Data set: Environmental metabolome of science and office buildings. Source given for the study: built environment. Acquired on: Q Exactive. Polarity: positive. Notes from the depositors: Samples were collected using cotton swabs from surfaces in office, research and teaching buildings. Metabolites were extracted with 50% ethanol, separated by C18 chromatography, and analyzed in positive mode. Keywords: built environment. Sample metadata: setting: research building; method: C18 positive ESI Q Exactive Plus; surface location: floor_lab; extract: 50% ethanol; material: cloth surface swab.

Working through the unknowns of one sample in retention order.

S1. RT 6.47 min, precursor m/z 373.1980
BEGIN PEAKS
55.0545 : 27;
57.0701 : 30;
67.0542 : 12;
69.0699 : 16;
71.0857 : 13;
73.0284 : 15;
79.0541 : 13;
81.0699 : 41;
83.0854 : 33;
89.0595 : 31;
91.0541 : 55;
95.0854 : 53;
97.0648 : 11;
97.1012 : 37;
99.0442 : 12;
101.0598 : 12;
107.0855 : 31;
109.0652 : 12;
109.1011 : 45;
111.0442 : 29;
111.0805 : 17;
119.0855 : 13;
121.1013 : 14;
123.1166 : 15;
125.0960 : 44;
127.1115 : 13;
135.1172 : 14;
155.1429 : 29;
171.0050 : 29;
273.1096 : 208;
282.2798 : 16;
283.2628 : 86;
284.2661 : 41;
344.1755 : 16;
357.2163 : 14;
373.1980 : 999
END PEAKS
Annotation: Likely formula C20H30O5 ([M+Na]+, ion C20H30NaO5+).

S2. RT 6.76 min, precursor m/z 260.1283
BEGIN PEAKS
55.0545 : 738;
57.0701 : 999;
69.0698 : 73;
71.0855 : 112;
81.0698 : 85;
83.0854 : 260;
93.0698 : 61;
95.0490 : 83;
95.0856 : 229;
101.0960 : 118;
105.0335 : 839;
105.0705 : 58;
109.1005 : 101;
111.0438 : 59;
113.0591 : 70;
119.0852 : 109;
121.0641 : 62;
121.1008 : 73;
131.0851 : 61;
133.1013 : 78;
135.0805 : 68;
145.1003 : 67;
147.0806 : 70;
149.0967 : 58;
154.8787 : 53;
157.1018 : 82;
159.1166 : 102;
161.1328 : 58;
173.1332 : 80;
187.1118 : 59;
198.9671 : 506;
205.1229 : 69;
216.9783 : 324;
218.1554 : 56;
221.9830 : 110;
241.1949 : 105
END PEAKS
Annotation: Best ion formula, uncertain: C15H18NO3+.

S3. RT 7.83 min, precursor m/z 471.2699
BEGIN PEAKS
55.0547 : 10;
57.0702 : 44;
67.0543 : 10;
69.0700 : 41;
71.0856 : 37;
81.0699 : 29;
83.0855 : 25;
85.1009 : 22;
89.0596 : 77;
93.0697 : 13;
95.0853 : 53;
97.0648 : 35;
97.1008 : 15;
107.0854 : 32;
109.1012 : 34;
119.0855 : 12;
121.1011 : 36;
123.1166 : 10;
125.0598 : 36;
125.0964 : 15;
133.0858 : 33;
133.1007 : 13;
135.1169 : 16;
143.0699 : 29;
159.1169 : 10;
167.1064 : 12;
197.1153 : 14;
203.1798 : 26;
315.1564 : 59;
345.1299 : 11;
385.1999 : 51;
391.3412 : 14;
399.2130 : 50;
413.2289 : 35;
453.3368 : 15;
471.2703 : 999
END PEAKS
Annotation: Small ions: 95.0853 C7H11+, 89.0596 C4H9O2+, 57.0702 C4H9+. Possible markers: 89.0596 (polyethylene glycol unit). Candidate ion formulas, none certain: C21H44O9P+ 0.10. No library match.

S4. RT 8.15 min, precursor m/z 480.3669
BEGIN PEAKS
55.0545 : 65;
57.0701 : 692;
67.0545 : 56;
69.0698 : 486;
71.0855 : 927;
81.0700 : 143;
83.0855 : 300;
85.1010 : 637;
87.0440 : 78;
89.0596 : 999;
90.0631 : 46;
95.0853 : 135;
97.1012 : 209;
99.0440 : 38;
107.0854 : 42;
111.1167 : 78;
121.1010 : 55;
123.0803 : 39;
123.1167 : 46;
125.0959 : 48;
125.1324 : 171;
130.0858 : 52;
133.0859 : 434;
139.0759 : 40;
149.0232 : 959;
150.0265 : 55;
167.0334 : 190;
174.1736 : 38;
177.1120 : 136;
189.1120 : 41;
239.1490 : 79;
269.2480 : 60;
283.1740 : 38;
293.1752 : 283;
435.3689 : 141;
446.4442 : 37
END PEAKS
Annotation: Small ions: 89.0596 C4H9O2+, 71.0855 C5H11+, 57.0701 C4H9+. Possible markers: 89.0596 (polyethylene glycol unit). No formula scored well. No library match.

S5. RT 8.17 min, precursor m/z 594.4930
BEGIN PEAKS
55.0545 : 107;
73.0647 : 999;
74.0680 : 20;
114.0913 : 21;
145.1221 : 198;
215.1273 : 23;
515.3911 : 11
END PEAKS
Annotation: Best ion formula, uncertain: C32H68NO8+.
Chance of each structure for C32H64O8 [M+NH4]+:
  1,6,11,16,21,26,31,36-octaoxacyclotetracontane, C1CCOCCCCOCCCCOCCCCOCCCCOCCCCOCCCCOCCCCOC1 0.32
  none of these 0.68

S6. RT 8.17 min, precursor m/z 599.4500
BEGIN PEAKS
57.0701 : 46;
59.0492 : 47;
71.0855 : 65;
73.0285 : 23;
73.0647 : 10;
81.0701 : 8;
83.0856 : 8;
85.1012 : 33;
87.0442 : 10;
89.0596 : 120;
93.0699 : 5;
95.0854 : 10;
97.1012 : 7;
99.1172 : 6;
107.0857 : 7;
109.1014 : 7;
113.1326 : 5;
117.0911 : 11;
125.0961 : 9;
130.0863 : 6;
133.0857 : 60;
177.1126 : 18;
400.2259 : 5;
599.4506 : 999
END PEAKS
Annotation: Small ions: 133.0857 C6H13O3+, 89.0596 C4H9O2+, 71.0855 C5H11+. Possible markers: 133.0857 (polyethylene glycol unit), 89.0596 (polyethylene glycol unit). Candidate ion formulas, none certain: C34H63O8+ 0.50. The first would be C34H62O8 as [M+H]+. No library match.

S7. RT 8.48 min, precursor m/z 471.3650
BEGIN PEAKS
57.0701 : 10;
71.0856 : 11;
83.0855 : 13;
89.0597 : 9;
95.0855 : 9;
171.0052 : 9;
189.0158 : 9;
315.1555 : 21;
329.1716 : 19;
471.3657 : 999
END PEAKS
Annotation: Ion formula C25H52NaO6+; adduct and structure open. Another ion of the same compound would help confirm this.

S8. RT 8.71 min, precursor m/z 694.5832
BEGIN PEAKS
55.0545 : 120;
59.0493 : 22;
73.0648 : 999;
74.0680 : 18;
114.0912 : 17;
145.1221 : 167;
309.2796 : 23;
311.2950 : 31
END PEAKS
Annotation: Best ion formula, uncertain: C38H80NO9+.

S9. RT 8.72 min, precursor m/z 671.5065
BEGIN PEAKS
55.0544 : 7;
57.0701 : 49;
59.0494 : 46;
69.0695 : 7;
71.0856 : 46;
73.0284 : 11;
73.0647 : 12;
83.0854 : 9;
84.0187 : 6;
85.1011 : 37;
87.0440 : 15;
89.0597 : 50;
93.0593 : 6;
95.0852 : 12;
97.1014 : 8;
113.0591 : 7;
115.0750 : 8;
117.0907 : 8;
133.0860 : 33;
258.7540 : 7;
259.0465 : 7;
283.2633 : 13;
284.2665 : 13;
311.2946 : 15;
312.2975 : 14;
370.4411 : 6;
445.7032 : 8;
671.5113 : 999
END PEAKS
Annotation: Small ions: 89.0597 C4H9O2+, 59.0494 C3H7O+, 57.0701 C4H9+. Possible markers: 89.0597 (polyethylene glycol unit). Candidate ion formulas, none certain: C38H71O9+ 0.21. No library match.

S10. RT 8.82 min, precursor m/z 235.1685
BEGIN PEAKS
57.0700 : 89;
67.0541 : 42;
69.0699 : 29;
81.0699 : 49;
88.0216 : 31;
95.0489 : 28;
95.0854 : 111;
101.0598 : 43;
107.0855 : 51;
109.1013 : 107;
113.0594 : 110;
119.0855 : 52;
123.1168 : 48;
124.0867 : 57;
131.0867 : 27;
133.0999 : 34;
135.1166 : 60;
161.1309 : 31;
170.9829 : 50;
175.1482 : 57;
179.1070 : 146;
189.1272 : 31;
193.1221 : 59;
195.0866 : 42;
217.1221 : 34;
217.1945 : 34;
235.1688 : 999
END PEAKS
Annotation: Losses from the precursor: C3H6 to 193.1221, C2H6O to 189.1272, C4H8 to 179.1070, C2H4O2 to 175.1482. Likely formula C15H22O2 ([M+H]+, ion C15H23O2+).
Chance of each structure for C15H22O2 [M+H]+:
  3,5-Ditert-butyl-4-hydroxybenzaldehyde, CC(C)(C)c1cc(C=O)cc(C(C)(C)C)c1O 0.12
  3,7,11-trimethyldodeca-2,4,6,10-tetraenoic acid, CC(C)=CCCC(C)=CC=CC(C)=CC(=O)O 0.04
  none of these 0.84

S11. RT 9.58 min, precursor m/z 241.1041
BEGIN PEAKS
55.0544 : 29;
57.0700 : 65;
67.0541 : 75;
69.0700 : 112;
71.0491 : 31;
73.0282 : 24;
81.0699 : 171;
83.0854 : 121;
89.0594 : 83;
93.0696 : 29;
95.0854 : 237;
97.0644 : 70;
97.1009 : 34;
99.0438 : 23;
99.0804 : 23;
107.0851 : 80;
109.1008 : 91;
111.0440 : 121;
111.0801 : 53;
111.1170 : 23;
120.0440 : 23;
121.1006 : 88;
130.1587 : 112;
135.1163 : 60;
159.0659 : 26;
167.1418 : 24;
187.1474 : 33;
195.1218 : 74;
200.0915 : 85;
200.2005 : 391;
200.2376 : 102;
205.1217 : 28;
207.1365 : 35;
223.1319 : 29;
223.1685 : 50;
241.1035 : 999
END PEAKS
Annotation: Best ion formula, uncertain: C10H18NaO5+.

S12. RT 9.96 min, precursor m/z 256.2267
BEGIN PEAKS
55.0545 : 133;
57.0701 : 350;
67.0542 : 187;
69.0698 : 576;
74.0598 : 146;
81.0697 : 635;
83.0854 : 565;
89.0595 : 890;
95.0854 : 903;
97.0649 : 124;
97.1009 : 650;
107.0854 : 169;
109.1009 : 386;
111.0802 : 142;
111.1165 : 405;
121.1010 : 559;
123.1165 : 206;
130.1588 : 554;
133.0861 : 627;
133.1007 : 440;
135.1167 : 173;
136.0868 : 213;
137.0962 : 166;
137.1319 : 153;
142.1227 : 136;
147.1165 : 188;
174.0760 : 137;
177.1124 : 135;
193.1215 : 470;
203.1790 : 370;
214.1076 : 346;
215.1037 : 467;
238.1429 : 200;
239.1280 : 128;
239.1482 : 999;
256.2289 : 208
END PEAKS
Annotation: Best ion formula, uncertain: C15H30NO2+.

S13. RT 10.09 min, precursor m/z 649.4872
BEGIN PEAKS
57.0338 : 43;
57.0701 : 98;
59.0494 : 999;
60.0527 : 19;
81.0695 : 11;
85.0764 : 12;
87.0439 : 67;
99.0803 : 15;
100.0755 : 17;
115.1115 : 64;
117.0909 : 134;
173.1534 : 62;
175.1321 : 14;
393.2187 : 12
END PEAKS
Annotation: Small ions: 117.0909 C6H13O2+, 59.0494 C3H7O+, 57.0701 C4H9+. Candidate ion formulas, none certain: C35H69O10+ 0.80. The first would be C35H68O10 as [M+H]+. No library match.

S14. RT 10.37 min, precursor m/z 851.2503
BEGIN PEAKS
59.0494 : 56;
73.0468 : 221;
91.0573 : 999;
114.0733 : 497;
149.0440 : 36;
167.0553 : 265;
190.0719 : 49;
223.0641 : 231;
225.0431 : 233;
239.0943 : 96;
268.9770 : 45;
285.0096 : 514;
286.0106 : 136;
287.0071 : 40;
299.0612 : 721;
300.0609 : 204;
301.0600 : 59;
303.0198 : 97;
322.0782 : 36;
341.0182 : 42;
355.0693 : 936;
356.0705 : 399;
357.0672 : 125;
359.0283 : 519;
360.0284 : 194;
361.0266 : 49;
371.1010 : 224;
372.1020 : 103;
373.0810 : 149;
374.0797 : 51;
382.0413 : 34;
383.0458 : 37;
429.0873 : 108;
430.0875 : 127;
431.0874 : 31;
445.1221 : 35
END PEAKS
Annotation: Likely siloxane background ion.

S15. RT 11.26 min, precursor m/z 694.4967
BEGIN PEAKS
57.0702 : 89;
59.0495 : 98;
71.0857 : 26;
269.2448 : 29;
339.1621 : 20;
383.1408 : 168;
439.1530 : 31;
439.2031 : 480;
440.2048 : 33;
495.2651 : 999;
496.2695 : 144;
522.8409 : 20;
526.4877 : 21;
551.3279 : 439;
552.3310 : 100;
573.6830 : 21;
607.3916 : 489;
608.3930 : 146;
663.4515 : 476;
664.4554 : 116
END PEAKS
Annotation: Small ions: 59.0495 C3H7O+, 57.0702 C4H9+. No formula scored well. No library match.
